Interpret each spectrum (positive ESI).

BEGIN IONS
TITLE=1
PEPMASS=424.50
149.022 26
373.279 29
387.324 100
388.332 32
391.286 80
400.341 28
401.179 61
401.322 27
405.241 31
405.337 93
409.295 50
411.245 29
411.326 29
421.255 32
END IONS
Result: Reads as siloxane background ion. This scan alone may not settle the call. RT = 1153 s

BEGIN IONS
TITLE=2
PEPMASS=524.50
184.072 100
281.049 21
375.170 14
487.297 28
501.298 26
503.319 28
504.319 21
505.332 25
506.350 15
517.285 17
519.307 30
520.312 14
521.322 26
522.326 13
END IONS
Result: Reads as siloxane background ion. This scan alone may not settle the call. RT = 1151 s

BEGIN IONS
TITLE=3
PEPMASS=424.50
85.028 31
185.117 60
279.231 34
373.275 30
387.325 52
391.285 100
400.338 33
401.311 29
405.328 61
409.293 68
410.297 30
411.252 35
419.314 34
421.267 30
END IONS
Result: Reads as siloxane background ion. This scan alone may not settle the call. RT = 1148 s

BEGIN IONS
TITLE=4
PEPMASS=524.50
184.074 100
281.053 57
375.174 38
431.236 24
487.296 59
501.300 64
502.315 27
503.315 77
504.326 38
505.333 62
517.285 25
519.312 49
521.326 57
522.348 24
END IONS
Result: Reads as siloxane background ion. This scan alone may not settle the call. RT = 1156 s

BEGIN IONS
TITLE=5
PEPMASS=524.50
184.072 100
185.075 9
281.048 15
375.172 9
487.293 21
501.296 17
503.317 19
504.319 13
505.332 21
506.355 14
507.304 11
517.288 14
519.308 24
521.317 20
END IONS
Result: Reads as siloxane background ion. This scan alone may not settle the call. RT = 1148 s

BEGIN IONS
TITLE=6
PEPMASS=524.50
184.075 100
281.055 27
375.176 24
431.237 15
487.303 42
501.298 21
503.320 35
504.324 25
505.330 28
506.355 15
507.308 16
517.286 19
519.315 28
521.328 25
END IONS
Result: Reads as siloxane background ion. This scan alone may not settle the call. RT = 1153 s

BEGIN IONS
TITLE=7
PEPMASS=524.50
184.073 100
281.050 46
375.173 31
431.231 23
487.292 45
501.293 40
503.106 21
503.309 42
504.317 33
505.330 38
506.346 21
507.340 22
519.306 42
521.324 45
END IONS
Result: Reads as siloxane background ion. This scan alone may not settle the call. RT = 1155 s

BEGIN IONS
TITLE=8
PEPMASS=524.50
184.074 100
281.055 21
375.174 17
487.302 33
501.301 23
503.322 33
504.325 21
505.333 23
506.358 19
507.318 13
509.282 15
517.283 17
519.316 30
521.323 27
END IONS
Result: Reads as siloxane background ion. This scan alone may not settle the call. RT = 1152 s

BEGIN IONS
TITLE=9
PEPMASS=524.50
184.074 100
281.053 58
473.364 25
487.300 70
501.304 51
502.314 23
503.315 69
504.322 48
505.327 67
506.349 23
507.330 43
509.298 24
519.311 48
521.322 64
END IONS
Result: Reads as siloxane background ion. This scan alone may not settle the call. RT = 1155 s

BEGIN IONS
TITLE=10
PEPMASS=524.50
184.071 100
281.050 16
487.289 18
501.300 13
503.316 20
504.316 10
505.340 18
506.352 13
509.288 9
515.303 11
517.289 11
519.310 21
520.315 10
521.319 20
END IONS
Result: Reads as siloxane background ion. This scan alone may not settle the call. RT = 1147 s

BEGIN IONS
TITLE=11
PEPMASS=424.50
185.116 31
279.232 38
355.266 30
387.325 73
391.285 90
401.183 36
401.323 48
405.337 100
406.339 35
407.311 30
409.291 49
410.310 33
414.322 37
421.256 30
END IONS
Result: Reads as siloxane background ion. This scan alone may not settle the call. RT = 1150 s

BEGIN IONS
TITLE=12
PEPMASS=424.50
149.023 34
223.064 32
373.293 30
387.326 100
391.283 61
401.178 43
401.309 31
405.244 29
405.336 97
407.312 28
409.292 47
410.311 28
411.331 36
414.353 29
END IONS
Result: Reads as siloxane background ion. This scan alone may not settle the call. RT = 1154 s

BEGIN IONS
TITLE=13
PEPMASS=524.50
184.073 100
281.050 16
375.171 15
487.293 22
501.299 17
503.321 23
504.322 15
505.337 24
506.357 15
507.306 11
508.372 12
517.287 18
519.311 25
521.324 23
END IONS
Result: Reads as siloxane background ion. This scan alone may not settle the call. RT = 1150 s

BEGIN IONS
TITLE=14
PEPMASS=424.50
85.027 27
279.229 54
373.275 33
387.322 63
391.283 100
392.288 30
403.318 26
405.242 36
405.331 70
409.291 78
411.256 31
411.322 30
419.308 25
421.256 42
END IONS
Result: Reads as siloxane background ion. This scan alone may not settle the call. RT = 1149 s

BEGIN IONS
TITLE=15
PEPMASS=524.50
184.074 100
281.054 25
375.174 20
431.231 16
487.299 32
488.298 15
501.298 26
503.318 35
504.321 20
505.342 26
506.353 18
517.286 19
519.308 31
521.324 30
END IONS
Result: Reads as siloxane background ion. This scan alone may not settle the call. RT = 1151 s

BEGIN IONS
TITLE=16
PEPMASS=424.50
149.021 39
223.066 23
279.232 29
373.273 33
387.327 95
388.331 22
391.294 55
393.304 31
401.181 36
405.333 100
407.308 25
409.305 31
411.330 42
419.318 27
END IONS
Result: Reads as siloxane background ion. This scan alone may not settle the call. RT = 1157 s

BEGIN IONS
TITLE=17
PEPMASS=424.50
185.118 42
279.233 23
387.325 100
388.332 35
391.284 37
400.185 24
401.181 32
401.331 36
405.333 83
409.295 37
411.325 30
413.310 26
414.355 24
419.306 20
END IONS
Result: Reads as siloxane background ion. This scan alone may not settle the call. RT = 1155 s

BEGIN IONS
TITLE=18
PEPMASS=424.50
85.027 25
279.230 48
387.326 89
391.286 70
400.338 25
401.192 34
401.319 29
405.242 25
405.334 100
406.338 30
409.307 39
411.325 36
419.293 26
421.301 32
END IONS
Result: Reads as siloxane background ion. This scan alone may not settle the call. RT = 1151 s

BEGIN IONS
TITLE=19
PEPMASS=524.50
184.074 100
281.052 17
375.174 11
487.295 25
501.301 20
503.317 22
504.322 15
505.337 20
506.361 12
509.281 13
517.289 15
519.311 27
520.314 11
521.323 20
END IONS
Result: Reads as siloxane background ion. This scan alone may not settle the call. RT = 1149 s

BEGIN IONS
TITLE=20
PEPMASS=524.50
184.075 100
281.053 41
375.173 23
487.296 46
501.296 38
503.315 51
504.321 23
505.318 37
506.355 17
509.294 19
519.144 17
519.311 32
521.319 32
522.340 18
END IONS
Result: Reads as siloxane background ion. This scan alone may not settle the call. RT = 1154 s

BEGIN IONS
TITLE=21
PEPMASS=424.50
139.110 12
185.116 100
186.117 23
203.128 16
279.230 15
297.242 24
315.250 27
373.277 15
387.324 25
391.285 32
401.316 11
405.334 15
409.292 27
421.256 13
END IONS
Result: Reads as siloxane background ion. This scan alone may not settle the call. RT = 1148 s

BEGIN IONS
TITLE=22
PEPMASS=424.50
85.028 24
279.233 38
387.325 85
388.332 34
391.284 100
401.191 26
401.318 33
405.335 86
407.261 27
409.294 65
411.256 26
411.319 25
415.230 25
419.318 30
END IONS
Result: Reads as siloxane background ion. This scan alone may not settle the call. RT = 1150 s

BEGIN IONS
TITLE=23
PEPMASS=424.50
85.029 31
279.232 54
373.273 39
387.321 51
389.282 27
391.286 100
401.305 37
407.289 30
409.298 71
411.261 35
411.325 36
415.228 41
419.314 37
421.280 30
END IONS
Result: Reads as siloxane background ion. This scan alone may not settle the call. RT = 1147 s

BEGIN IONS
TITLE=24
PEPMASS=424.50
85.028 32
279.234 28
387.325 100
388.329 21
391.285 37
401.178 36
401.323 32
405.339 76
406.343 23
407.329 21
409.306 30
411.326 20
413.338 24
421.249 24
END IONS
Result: Reads as siloxane background ion. This scan alone may not settle the call. RT = 1155 s

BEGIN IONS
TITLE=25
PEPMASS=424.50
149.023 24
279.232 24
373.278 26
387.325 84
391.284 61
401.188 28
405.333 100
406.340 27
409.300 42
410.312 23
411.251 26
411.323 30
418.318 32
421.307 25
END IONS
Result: Reads as siloxane background ion. This scan alone may not settle the call. RT = 1153 s

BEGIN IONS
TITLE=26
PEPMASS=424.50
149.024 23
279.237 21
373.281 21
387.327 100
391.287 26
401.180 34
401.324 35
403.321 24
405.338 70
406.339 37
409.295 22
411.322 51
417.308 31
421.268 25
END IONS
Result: Reads as siloxane background ion. This scan alone may not settle the call. RT = 1156 s

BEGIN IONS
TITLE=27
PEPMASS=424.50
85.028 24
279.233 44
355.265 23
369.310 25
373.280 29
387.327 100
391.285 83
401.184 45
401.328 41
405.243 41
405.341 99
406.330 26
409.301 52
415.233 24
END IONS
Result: Reads as siloxane background ion. This scan alone may not settle the call. RT = 1152 s

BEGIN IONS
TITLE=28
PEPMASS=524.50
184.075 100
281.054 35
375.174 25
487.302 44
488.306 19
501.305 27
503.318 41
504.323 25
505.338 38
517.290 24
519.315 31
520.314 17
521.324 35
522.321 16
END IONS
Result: Reads as siloxane background ion. This scan alone may not settle the call. RT = 1153 s

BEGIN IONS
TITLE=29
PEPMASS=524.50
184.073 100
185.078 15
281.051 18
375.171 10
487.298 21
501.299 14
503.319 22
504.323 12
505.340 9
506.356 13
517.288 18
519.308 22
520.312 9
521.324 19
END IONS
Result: Reads as siloxane background ion. This scan alone may not settle the call. RT = 1148 s

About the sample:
Sample origin: Homo sapiens
Instrument: TripleTOF 5600+
Sample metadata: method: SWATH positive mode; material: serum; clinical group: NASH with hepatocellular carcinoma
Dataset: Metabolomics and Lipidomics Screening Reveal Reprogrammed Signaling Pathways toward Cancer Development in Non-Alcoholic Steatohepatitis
